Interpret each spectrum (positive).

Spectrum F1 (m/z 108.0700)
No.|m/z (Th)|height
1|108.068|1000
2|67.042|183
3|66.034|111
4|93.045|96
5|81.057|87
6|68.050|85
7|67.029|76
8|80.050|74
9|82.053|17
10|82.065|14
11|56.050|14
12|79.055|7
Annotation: Low-mass fragments fit 93.045 C5H5N2+, 80.050 C5H6N+, 68.050 C4H6N+, 67.029 C3H3N2+, 66.034 C4H4N+. Eluted at 6.3 min.

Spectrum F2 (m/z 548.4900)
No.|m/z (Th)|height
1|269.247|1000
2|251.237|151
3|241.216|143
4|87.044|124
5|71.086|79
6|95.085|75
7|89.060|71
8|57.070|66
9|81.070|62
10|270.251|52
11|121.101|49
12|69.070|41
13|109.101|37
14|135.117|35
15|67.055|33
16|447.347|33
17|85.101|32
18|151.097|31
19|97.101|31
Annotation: Candidate ion formulas, none certain: C31H66NO6+ (score 0.15, explains 93%). Low-mass fragments fit 95.085 C7H11+, 89.060 C4H9O2+, 87.044 C4H7O2+, 81.070 C6H9+, 71.086 C5H11+, 57.070 C4H9+. Eluted at 6.3 min.

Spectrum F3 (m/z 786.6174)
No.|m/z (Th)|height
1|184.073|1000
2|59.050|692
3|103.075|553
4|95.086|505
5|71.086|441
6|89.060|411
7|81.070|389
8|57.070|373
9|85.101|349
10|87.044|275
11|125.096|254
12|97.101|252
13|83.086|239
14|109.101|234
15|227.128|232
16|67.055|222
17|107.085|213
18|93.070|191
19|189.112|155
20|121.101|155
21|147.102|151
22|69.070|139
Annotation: Low-mass fragments fit 109.101 C8H13+, 107.085 C8H11+, 97.101 C7H13+, 95.086 C7H11+, 93.070 C7H9+, 89.060 C4H9O2+, 87.044 C4H7O2+, 85.101 C6H13+, 83.086 C6H11+, 81.070 C6H9+, 71.086 C5H11+, 69.070 C5H9+, 67.055 C5H7+, 59.050 C3H7O+, 57.070 C4H9+. Eluted at 6.3 min.

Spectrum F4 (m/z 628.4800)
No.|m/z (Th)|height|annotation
1|291.159|1000|C17H23O4+
2|95.086|773|C7H11+
3|123.080|731|
4|81.070|730|C6H9+
5|167.106|490|C10H15O2+
6|109.101|469|C8H13+
7|57.070|428|C4H9+
8|355.212|426|C19H31O6+
9|149.096|426|C10H13O+
10|71.086|417|C5H11+
11|83.086|398|C6H11+
12|93.070|392|C7H9+
13|183.102|377|C10H15O3+
14|121.101|371|
15|165.091|346|C10H13O2+
16|107.086|344|C8H11+
17|85.101|323|C6H13+
18|109.065|320|C7H9O+
19|133.101|316|
20|151.112|300|C10H15O+
21|153.091|285|C9H13O2+
22|313.274|283|C19H37O3+
Annotation: Best ion formula, uncertain: C35H66NO8+. Estimated probability 0.64. Eluted at 6.3 min.

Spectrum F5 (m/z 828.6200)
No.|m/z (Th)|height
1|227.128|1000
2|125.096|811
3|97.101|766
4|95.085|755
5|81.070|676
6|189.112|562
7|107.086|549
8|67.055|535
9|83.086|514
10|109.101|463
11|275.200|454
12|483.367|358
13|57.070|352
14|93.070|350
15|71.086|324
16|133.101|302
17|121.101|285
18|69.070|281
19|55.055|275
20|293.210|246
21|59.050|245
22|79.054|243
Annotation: Low-mass fragments fit 109.101 C8H13+, 107.086 C8H11+, 97.101 C7H13+, 95.085 C7H11+, 93.070 C7H9+, 83.086 C6H11+, 81.070 C6H9+, 79.054 C6H7+, 71.086 C5H11+, 69.070 C5H9+, 67.055 C5H7+, 59.050 C3H7O+, 57.070 C4H9+, 55.055 C4H7+. Eluted at 6.3 min.

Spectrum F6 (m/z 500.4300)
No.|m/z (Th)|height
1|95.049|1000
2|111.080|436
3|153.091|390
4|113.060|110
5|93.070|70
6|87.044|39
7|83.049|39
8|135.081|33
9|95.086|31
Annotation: Candidate ion formulas, none certain: C29H58NO5+ (score 0.86, explains 95%). Assuming C29H58NO5+: fragment formulas: 153.091 C9H13O2+, 113.060 C6H9O2+, 111.080 C7H11O+, 95.049 C6H7O+, 93.070 C7H9+. Eluted at 6.3 min.

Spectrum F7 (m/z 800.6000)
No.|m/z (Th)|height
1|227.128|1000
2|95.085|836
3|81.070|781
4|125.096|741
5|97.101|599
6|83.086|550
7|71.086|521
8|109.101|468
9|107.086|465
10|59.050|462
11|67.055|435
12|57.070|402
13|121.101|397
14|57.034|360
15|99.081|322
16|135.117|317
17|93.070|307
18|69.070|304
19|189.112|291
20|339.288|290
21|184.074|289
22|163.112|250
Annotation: Low-mass fragments fit 163.112 C11H15O+, 109.101 C8H13+, 107.086 C8H11+, 99.081 C6H11O+, 97.101 C7H13+, 95.085 C7H11+, 93.070 C7H9+, 83.086 C6H11+, 81.070 C6H9+, 71.086 C5H11+, 69.070 C5H9+, 67.055 C5H7+, 59.050 C3H7O+, 57.070 C4H9+, 57.034 C3H5O+. Eluted at 6.3 min.

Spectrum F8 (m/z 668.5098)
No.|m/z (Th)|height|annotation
1|81.070|1000|C6H9+
2|377.232|948|
3|95.086|931|C7H11+
4|149.096|824|C10H13O+
5|99.044|811|C5H7O2+
6|183.102|784|C10H15O3+
7|167.107|721|C10H15O2+
8|109.101|661|C8H13+
9|359.222|651|C22H31O4+
10|151.112|605|C10H15O+
11|93.070|574|C7H9+
12|107.085|544|C8H11+
13|109.065|542|C7H9O+
14|125.096|531|
15|111.081|512|C7H11O+
16|119.085|505|C9H11+
17|67.055|501|C5H7+
18|121.101|495|
19|133.101|468|
20|295.154|430|C16H23O5+
21|141.091|418|C8H13O2+
22|83.086|406|C6H11+
Annotation: Best ion formula, uncertain: C38H70NO8+. Estimated probability 0.78. Eluted at 6.3 min.

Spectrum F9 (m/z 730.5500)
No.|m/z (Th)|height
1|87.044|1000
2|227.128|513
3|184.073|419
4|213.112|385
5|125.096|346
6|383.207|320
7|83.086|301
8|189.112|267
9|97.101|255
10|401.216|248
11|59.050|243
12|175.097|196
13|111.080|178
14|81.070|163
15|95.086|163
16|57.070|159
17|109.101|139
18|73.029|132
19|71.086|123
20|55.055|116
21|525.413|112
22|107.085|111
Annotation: Low-mass fragments fit 109.101 C8H13+, 107.085 C8H11+, 97.101 C7H13+, 95.086 C7H11+, 87.044 C4H7O2+, 83.086 C6H11+, 81.070 C6H9+, 73.029 C3H5O2+, 71.086 C5H11+, 59.050 C3H7O+, 57.070 C4H9+, 55.055 C4H7+. Eluted at 6.3 min.

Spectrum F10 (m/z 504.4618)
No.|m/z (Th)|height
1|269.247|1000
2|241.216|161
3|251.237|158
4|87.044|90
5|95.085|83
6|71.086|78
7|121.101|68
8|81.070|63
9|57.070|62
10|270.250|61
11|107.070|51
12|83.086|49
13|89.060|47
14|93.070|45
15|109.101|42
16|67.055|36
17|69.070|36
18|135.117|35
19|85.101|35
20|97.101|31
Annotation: Candidate ion formulas, none certain: C29H62NO5+ (score 0.78, explains 96%). The first would be C29H58O5 as [M+NH4]+. Assuming C29H62NO5+: peaks explained: 269.247 C17H33O2+, 251.237 C17H31O+, 241.216 C15H29O2+, 109.101 C8H13+, 107.070 C4H11O3+, 95.085 C7H11+, 93.070 C7H9+, 87.044 C4H7O2+, 83.086 C6H11+, 81.070 C6H9+, 71.086 C5H11+, 57.070 C4H9+. Eluted at 6.3 min.

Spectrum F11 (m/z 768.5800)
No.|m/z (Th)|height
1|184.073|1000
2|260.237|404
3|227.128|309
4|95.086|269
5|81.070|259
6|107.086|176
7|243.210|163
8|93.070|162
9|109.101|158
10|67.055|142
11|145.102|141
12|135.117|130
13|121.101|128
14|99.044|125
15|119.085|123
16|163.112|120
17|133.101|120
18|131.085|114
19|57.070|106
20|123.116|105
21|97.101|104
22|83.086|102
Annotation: Low-mass fragments fit 145.102 C11H13+, 131.085 C10H11+, 123.116 C9H15+, 119.085 C9H11+, 109.101 C8H13+, 107.086 C8H11+, 99.044 C5H7O2+, 97.101 C7H13+, 95.086 C7H11+, 93.070 C7H9+, 83.086 C6H11+, 81.070 C6H9+, 67.055 C5H7+, 57.070 C4H9+. Eluted at 6.3 min.

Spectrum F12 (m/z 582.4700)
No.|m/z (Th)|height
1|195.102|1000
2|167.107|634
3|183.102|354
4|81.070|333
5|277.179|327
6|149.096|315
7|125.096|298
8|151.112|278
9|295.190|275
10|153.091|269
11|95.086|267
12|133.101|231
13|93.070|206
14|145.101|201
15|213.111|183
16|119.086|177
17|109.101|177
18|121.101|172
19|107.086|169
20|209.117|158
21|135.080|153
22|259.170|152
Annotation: Candidate ion formulas, none certain: C34H64NO6+ (score 0.36, explains 96%). Low-mass fragments fit 145.101 C11H13+, 119.086 C9H11+, 109.101 C8H13+, 107.086 C8H11+, 95.086 C7H11+, 93.070 C7H9+, 81.070 C6H9+. Eluted at 6.3 min.

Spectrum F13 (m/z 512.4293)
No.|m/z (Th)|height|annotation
1|193.122|1000|C12H17O2+
2|211.133|952|C12H19O3+
3|99.044|944|C5H7O2+
4|133.101|681|
5|175.112|676|C12H15O+
6|81.070|556|C6H9+
7|101.060|553|C5H9O2+
8|95.086|501|C7H11+
9|85.065|489|C5H9O+
10|113.060|476|C6H9O2+
11|89.060|399|
12|71.086|397|C5H11+
13|147.117|367|C11H15+
14|83.086|328|C6H11+
15|105.070|326|C8H9+
16|73.029|319|C3H5O2+
17|57.070|315|C4H9+
18|119.085|291|C9H11+
19|85.101|284|C6H13+
20|67.055|274|C5H7+
21|107.086|260|C8H11+
22|109.101|260|C8H13+
Annotation: Ion C30H58NO5+, likely [M+NH4]+ of C30H54O5; structure open. Estimated probability 0.74. Eluted at 6.4 min.

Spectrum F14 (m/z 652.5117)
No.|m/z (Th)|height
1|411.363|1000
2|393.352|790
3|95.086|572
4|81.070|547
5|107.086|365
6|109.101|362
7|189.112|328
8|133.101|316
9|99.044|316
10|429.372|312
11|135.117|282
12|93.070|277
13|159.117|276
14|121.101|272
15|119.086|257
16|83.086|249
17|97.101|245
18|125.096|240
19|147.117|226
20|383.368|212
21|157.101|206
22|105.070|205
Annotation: Low-mass fragments fit 159.117 C12H15+, 157.101 C12H13+, 147.117 C11H15+, 119.086 C9H11+, 109.101 C8H13+, 107.086 C8H11+, 105.070 C8H9+, 97.101 C7H13+, 95.086 C7H11+, 93.070 C7H9+, 83.086 C6H11+, 81.070 C6H9+. Eluted at 6.4 min.

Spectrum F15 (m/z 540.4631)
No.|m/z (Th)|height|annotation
1|151.075|1000|C9H11O2+
2|163.112|371|C11H15O+
3|109.065|370|C7H9O+
4|145.101|226|C11H13+
5|81.070|195|C6H9+
6|221.154|175|C14H21O2+
7|119.086|124|C9H11+
8|139.075|118|C8H11O2+
9|121.101|109|
10|97.065|101|C6H9O+
11|95.086|93|C7H11+
12|99.044|92|C5H7O2+
13|95.049|87|C6H7O+
14|522.525|83|
15|181.122|83|C11H17O2+
16|111.044|70|C6H7O2+
17|135.117|64|
18|203.143|62|C14H19O+
19|69.070|60|C5H9+
20|179.143|59|C12H19O+
21|161.133|57|C12H17+
22|60.045|56|
Annotation: Best ion formula, uncertain: C32H62NO5+. Another ion of the same compound would help confirm this. Estimated probability 0.59. Eluted at 6.4 min.

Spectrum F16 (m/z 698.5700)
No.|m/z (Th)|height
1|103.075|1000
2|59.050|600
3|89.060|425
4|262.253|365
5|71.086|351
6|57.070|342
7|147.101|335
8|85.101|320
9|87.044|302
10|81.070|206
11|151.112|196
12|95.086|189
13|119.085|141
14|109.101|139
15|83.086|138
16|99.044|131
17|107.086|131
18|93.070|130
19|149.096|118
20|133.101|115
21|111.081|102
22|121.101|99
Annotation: Candidate ion formulas, none certain: C44H76NO5+ (score 0.70, explains 100%). The first would be C44H72O5 as [M+NH4]+. Assuming C44H76NO5+: fragments: 262.253 C18H32N+, 151.112 C10H15O+, 149.096 C10H13O+, 147.101 C7H15O3+, 119.085 C9H11+, 111.081 C7H11O+, 109.101 C8H13+, 107.086 C8H11+, 103.075 C5H11O2+, 99.044 C5H7O2+, 95.086 C7H11+, 93.070 C7H9+, 87.044 C4H7O2+, 85.101 C6H13+, 83.086 C6H11+, 81.070 C6H9+, 71.086 C5H11+, 59.050 C3H7O+, 57.070 C4H9+. Eluted at 6.4 min.

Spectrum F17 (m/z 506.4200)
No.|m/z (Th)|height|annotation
1|111.044|1000|C6H7O2+
2|133.101|637|
3|179.107|547|C11H15O2+
4|161.096|482|C11H13O+
5|95.085|374|C7H11+
6|81.070|366|C6H9+
7|99.044|316|C5H7O2+
8|105.070|285|C8H9+
9|93.070|240|C7H9+
10|109.101|238|C8H13+
11|107.086|226|C8H11+
12|57.070|219|C4H9+
13|119.086|216|C9H11+
14|69.070|195|C5H9+
15|121.101|176|
16|71.086|109|C5H11+
17|151.111|107|C10H15O+
18|109.065|107|C7H9O+
19|193.122|91|C12H17O2+
20|83.086|89|C6H11+
21|175.113|85|C12H15O+
22|97.101|79|C7H13+
Annotation: Best ion formula, uncertain: C31H56NO4+. Estimated probability 0.77. Eluted at 6.4 min.

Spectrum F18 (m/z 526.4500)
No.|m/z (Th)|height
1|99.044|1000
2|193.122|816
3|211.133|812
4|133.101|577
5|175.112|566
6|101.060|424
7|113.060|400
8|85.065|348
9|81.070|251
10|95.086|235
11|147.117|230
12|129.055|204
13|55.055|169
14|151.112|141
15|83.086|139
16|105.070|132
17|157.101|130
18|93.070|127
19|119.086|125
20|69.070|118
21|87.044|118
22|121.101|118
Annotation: Low-mass fragments fit 157.101 C12H13+, 151.112 C10H15O+, 147.117 C11H15+, 129.055 C6H9O3+, 119.086 C9H11+, 105.070 C8H9+, 95.086 C7H11+, 93.070 C7H9+, 87.044 C4H7O2+, 85.065 C5H9O+, 83.086 C6H11+, 81.070 C6H9+, 69.070 C5H9+, 55.055 C4H7+. Eluted at 6.4 min.

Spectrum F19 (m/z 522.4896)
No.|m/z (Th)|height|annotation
1|60.045|1000|C2H6NO+
2|266.247|260|C17H32NO+
3|81.070|168|C6H9+
4|95.086|160|C7H11+
5|280.264|158|C18H34NO+
6|57.070|138|C4H9+
7|250.253|115|C17H32N+
8|109.101|99|C8H13+
9|71.086|99|C5H11+
10|284.257|89|C17H34NO2+
11|67.055|79|C5H7+
12|209.117|76|C12H17O3+
13|85.101|74|C6H13+
14|83.086|71|C6H11+
15|121.101|71|
16|97.101|68|C7H13+
17|248.237|63|C17H30N+
18|163.112|55|C11H15O+
19|69.070|54|C5H9+
20|149.096|52|C10H13O+
21|87.044|51|C4H7O2+
22|123.117|50|C9H15+
Annotation: Ion C33H64NO3+, likely [M+H-H2O]+ of C33H65NO4; structure open. Estimated probability 0.85. Eluted at 6.4 min.

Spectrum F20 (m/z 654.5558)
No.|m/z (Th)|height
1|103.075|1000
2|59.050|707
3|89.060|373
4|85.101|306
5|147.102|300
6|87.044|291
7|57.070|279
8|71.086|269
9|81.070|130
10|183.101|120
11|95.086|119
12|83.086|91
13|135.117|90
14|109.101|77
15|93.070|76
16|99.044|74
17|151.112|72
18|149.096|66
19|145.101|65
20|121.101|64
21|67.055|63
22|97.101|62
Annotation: Candidate ion formulas, none certain: C41H72N3O3+ (score 0.09, explains 100%). Low-mass fragments fit 151.112 C10H15O+, 145.101 C11H13+, 109.101 C8H13+, 97.101 C7H13+, 95.086 C7H11+, 93.070 C7H9+, 89.060 C4H9O2+, 87.044 C4H7O2+, 85.101 C6H13+, 83.086 C6H11+, 81.070 C6H9+, 71.086 C5H11+, 67.055 C5H7+, 59.050 C3H7O+, 57.070 C4H9+. Eluted at 6.4 min.

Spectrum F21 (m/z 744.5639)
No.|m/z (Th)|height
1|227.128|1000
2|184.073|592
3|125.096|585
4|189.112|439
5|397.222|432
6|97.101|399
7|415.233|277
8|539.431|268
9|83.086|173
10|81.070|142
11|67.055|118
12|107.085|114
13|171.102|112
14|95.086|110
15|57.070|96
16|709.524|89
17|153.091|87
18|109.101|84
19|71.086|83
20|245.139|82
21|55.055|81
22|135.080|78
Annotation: Low-mass fragments fit 171.102 C9H15O3+, 109.101 C8H13+, 107.085 C8H11+, 97.101 C7H13+, 95.086 C7H11+, 83.086 C6H11+, 81.070 C6H9+, 71.086 C5H11+, 67.055 C5H7+, 57.070 C4H9+, 55.055 C4H7+. Eluted at 6.4 min.

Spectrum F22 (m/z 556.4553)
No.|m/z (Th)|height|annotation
1|209.117|1000|C12H17O3+
2|521.420|591|C32H57O5+
3|81.070|320|C6H9+
4|87.044|282|C4H7O2+
5|167.107|259|C10H15O2+
6|191.107|251|C12H15O2+
7|149.096|240|C10H13O+
8|163.112|163|C11H15O+
9|101.060|136|C5H9O2+
10|109.101|128|C8H13+
11|125.060|107|C7H9O2+
12|121.101|77|
13|107.086|67|C8H11+
14|129.054|64|C6H9O3+
15|227.128|64|C12H19O4+
16|145.101|60|C11H13+
17|131.085|60|C10H11+
18|95.085|59|C7H11+
19|99.044|55|C5H7O2+
20|181.122|55|C11H17O2+
21|71.086|49|C5H11+
22|57.070|48|C4H9+
Annotation: Ion C32H62NO6+, likely [M+NH4]+ of C32H58O6; structure open. Estimated probability 0.83. Eluted at 6.4 min.

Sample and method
Sample origin: Homo sapiens
Acquired on: Q Exactive
Method: C18 positive ESI, Q Exactive
Material: anal region
Clinical group: healthy
Extract: ethanol-water (9:1)
Project: Amerindians UrbanizationGradient
